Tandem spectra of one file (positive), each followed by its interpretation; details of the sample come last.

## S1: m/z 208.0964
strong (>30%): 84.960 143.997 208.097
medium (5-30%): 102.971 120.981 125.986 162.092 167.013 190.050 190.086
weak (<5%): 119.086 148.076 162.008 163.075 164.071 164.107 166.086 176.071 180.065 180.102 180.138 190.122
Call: Composition C11H14NO3+; not identified further. Another ion of the same compound would help confirm this. Observed at 3.7 min.

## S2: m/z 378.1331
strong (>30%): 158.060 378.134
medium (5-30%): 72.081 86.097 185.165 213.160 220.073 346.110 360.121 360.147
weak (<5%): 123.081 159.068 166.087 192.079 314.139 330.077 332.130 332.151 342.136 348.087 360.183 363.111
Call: Likely formula C22H19NO5 ([M+H]+, ion C22H20NO5+). Observed at 3.7 min.

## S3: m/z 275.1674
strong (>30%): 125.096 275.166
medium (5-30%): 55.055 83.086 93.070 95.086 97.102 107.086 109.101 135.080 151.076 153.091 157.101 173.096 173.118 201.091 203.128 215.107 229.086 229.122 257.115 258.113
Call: Fragments with one fitting formula: 173.118 C9H17O3+, 125.096 C8H13O+, 109.101 C8H13+, 97.102 C7H13+, 95.086 C7H11+. Formula: undetermined. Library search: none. Observed at 3.8 min.

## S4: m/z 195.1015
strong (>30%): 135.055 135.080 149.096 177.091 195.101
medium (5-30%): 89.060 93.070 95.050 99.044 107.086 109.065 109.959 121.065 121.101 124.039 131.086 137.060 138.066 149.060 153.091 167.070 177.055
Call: Likely formula C11H14O3 ([M+H]+, ion C11H15O3+). Observed at 3.8 min.
Fragment ions: 93.070 C7H9+; 95.050 C6H7O+; 99.044 C5H7O2+; 107.086 C8H11+; 109.065 C7H9O+; 121.065 C8H9O+; 121.101 C9H13+; 131.086 C10H11+; 135.080 C9H11O+; 137.060 C8H9O2+; 149.060 C9H9O2+; 149.096 C10H13O+; 153.091 C9H13O2+; 167.070 C9H11O3+; 177.091 C11H13O2+; 195.101 precursor

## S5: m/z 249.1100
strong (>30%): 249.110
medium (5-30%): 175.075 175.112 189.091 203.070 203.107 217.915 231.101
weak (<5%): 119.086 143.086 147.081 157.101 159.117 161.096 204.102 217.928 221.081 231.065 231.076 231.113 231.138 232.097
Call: Fragments with one fitting formula: 119.086 C9H11+. Formula: undetermined. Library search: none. Observed at 3.8 min.

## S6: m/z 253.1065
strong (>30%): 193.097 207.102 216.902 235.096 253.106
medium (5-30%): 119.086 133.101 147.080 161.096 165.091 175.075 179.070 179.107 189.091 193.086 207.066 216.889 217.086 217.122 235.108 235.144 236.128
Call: Mass differences fit H2O to 235.096, CH2O2 to 207.102, C2H4O2 to 193.086, CH2O2 + H2O to 189.091. Fragments with one fitting formula: 161.096 C11H13O+, 147.080 C10H11O+, 133.101 C10H13+, 119.086 C9H11+. Formula: undetermined. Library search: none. Observed at 3.9 min.

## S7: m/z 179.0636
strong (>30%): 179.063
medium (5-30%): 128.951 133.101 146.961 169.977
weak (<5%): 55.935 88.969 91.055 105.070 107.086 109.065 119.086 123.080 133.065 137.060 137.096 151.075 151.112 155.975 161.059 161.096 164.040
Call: Fragments with one fitting formula: 119.086 C9H11+, 105.070 C8H9+, 91.055 C7H7+. Formula: undetermined. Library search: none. Observed at 3.9 min.

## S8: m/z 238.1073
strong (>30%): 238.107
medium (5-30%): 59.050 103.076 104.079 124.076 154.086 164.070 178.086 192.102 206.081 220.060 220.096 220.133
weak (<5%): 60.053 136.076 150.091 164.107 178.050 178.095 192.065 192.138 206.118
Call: Likely formula C12H15NO4 ([M+H]+, ion C12H16NO4+). Observed at 3.9 min.
Fragment ions: 59.050 C3H7O+; 103.076 C5H11O2+; 124.076 C7H10NO+; 136.076 C8H10NO+; 150.091 C9H12NO+; 154.086 C8H12NO2+; 164.070 C9H10NO2+; 164.107 C10H14NO+; 178.050 C9H8NO3+; 178.086 C10H12NO2+; 192.065 C10H10NO3+; 192.102 C11H14NO2+; 206.081 C11H12NO3+; 220.096 C12H14NO3+; 238.107 precursor

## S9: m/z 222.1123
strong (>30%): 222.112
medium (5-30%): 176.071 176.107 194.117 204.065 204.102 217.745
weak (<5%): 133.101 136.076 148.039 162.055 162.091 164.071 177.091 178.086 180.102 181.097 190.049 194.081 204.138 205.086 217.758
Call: Likely formula C12H15NO3 ([M+H]+, ion C12H16NO3+). Observed at 4.0 min.
Fragment ions: 133.101 C10H13+; 136.076 C8H10NO+; 148.039 C8H6NO2+; 162.055 C9H8NO2+; 162.091 C10H12NO+; 164.071 C9H10NO2+; 176.071 C10H10NO2+; 176.107 C11H14NO+; 177.091 C11H13O2+; 178.086 C10H12NO2+; 180.102 C10H14NO2+; 194.081 C10H12NO3+; 194.117 C11H16NO2+; 204.102 C12H14NO2+; 205.086 C12H13O3+; 222.112 precursor

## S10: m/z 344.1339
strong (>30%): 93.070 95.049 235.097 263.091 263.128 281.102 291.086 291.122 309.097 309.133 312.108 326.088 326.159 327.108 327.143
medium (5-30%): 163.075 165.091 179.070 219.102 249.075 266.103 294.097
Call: Tentative composition C15H22NO8+. Observed at 4.0 min.
Fragment ions: 93.070 C7H9+; 95.049 C6H7O+; 163.075 C10H11O2+; 165.091 C10H13O2+; 179.070 C10H11O3+; 219.102 C13H15O3+; 235.097 C13H15O4+; 249.075 C13H13O5+; 263.091 C14H15O5+; 266.103 C13H16NO5+; 281.102 C14H17O6+; 291.086 C15H15O6+; 294.097 C14H16NO6+; 309.097 C15H17O7+; 312.108 C14H18NO7+; 327.108 C15H19O8+

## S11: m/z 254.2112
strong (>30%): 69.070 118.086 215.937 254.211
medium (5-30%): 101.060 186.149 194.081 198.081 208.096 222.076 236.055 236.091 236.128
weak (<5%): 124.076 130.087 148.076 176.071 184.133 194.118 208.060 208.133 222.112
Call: Composition C15H28NO2+; not identified further. Observed at 4.0 min.

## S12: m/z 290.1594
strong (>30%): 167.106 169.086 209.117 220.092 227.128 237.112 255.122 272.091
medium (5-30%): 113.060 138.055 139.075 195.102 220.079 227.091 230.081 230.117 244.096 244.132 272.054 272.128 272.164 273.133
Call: Tentative composition C13H24NO6+. Observed at 4.1 min.
Fragment ions: 113.060 C6H9O2+; 139.075 C8H11O2+; 167.106 C10H15O2+; 169.086 C9H13O3+; 195.102 C11H15O3+; 209.117 C12H17O3+; 227.091 C11H15O5+; 227.128 C12H19O4+; 237.112 C13H17O4+; 255.122 C13H19O5+

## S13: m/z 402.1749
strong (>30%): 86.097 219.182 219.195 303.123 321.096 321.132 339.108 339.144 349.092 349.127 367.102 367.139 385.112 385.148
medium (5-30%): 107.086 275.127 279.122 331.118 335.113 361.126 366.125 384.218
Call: Composition C18H28NO9+; not identified further. A better scan would help confirm this. Observed at 4.1 min.
Fragment ions: 107.086 C8H11+; 275.127 C16H19O4+; 279.122 C15H19O5+; 303.123 C17H19O5+; 321.096 C16H17O7+; 331.118 C18H19O6+; 335.113 C17H19O7+; 339.108 C16H19O8+; 339.144 C17H23O7+; 367.139 C18H23O8+

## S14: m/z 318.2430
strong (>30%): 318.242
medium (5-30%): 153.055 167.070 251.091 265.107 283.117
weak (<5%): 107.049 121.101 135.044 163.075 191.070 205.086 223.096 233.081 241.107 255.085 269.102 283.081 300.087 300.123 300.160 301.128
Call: Probably not a sample metabolite as such: calcium adduct ion, CaC14H36N3O2+. Observed at 4.2 min.

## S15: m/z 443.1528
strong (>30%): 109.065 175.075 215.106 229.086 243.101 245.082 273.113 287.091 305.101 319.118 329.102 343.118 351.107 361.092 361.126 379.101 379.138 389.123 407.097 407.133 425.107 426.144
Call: Reads as metal adduct ion. Observed at 4.3 min.

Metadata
Source given for the study: environmental samples
Extract: PPL solid-phase extraction
Material: algae extract 45% in marine DOM
Method: laboratory 8
Dataset: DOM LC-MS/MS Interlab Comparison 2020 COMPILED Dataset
